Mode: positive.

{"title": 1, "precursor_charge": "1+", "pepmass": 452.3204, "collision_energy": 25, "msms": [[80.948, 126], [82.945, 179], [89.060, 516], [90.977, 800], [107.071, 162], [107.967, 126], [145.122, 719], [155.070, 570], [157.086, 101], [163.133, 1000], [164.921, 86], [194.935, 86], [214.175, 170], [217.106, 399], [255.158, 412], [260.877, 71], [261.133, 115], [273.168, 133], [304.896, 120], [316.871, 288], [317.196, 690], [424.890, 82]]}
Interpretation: [M+NH4]+ of C22H42O8; probably Bis[2-(2-butoxyethoxy)ethyl] hexandioate, CCCCOCCOCCOC(=O)CCCCC(=O)OCCOCCOCCCC or a near isomer. tR 23.3 min.

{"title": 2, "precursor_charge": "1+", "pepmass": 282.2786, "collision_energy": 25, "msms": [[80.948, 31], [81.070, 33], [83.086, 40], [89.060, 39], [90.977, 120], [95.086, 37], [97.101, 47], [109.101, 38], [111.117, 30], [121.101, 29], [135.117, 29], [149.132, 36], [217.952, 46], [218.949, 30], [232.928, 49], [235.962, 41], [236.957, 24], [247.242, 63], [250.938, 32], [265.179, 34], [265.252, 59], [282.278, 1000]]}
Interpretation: Ion formula C18H36NO+; adduct and structure open. tR 23.4 min.

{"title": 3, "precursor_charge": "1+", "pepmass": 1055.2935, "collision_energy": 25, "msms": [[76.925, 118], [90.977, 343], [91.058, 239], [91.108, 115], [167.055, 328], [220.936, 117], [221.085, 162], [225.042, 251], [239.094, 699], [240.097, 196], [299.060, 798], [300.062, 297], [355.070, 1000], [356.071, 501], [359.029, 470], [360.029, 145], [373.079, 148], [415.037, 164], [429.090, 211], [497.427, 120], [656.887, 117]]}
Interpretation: Likely siloxane background ion. (p = 0.95). tR 23.4 min.

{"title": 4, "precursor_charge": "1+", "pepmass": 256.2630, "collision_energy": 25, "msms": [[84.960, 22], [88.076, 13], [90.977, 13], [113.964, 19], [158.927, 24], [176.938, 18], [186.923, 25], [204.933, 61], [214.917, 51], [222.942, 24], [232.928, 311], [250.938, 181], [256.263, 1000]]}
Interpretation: Ion formula C16H34NO+; adduct and structure open. Another ion of the same compound would help confirm this. The spectrum may be mixed. tR 23.3 min.

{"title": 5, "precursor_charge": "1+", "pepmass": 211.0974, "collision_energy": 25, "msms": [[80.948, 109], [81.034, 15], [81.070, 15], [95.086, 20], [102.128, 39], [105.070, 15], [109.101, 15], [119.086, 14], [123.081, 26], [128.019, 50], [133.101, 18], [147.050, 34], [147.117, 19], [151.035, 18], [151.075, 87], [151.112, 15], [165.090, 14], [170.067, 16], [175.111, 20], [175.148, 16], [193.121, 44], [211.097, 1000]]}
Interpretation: Best ion formula, uncertain: C11H15O4+. tR 23.3 min.

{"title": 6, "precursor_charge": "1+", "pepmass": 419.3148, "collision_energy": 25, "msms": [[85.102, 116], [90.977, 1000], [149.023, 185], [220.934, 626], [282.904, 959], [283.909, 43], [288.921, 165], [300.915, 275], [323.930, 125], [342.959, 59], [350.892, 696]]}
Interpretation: Ion formula C26H43O4+; adduct and structure open. Some main peaks are unassigned, so the spectrum may be mixed. The spectrum may be mixed. tR 23.3 min.

{"title": 7, "precursor_charge": "1+", "pepmass": 217.1066, "collision_energy": 25, "msms": [[80.948, 240], [83.086, 37, "C6H11+ (loss of C4H6O5)"], [89.060, 50, "C4H9O2+ (loss of C6H8O3)"], [90.977, 94], [101.060, 42, "C5H9O2+ (loss of C5H8O3)"], [111.044, 212, "C6H7O2+ (loss of C4H10O3)"], [111.080, 26, "C7H11O+ (loss of C3H6O4)"], [119.085, 32, "C9H11+ (loss of CH6O5)"], [121.101, 29, "C9H13+ (loss of CH4O5)"], [129.054, 72, "C6H9O3+ (loss of C4H8O2)"], [133.101, 49], [143.070, 48, "C7H11O3+ (loss of C3H6O2)"], [147.116, 42], [155.070, 585, "C8H11O3+ (loss of C2H6O2)"], [161.132, 41], [173.080, 521, "C8H13O4+ (loss of C2H4O)"], [199.096, 99, "C10H15O4+ (loss of H2O)"], [217.106, 1000, "C10H17O5+ precursor"]]}
Interpretation: C10H17O5+; most likely C10H16O5 as [M+H]+. No structure assigned. (p = 0.79). tR 23.3 min.
Ranked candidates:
Lactone G (AA-DEG), O=C1CCCCC(=O)OCCOCCO1 as [M+H]+ 29%
bis(2-hydroxyethyl) hexanedioate, O=C(CCCCC(=O)OCCO)OCCO as [M+H-H2O]+ 5%
none of these 66%

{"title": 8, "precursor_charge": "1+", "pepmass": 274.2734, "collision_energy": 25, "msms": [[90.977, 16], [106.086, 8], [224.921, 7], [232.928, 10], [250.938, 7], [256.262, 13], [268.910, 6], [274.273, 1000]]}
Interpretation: Ion formula C16H36NO2+; adduct and structure open. tR 23.4 min.

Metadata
Organism or sample type: Homo sapiens
Instrument: ABI Sciex 6600 TripleTOF
Study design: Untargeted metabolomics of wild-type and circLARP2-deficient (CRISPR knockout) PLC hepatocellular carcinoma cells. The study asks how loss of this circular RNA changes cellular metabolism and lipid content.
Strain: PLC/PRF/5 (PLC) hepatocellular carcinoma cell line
Material: Cultured cells
Genotype: circLARP2 knockout
Sample: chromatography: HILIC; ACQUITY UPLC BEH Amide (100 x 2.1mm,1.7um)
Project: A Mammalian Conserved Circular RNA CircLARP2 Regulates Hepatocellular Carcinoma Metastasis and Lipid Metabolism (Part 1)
